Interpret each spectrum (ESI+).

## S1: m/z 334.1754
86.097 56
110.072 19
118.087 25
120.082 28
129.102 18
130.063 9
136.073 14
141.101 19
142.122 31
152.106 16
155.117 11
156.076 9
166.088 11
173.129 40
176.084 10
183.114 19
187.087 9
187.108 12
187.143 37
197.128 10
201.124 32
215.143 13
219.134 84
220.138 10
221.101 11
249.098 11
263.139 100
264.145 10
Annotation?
Main product ions: 263.139 C14H19N2O3+, 219.134 C9H19N2O4+, 173.129 C8H17N2O2+, 86.097 C5H12N+. [M+H]+ of C17H23N3O4; a weak lead is Ala-Pro-Phe, CC(N)C(=O)N1CCCC1C(=O)NC(Cc1ccccc1)C(=O)O or something close to it. (p = 0.58). Observed at 134 s.
Structure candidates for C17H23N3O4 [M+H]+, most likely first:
- Ala-Pro-Phe, CC(N)C(=O)N1CCCC1C(=O)NC(Cc1ccccc1)C(=O)O 58%
- none of these 42%

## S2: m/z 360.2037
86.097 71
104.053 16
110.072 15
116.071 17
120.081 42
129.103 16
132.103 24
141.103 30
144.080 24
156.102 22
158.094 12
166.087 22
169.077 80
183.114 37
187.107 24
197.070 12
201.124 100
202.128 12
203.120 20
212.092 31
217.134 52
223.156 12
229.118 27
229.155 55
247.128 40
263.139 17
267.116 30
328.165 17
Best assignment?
By mass alone: 116.071 C5H10NO2+, 86.097 C5H12N+. Observed at 177 s.

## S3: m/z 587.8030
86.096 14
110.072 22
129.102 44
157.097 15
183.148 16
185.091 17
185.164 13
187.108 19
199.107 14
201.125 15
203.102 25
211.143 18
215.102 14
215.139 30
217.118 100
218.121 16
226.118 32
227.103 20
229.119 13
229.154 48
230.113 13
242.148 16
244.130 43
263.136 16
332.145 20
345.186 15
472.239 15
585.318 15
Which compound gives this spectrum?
By mass alone: 86.096 C5H12N+. Observed at 141 s.

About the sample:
Source given for the study: environmental samples
Mass spectrometer: maXis
Preparation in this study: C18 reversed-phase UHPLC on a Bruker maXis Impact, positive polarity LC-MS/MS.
Material: bacterial isolate
Setting: cave
Title: Cave Bacteria Metabolic Profiling
Repository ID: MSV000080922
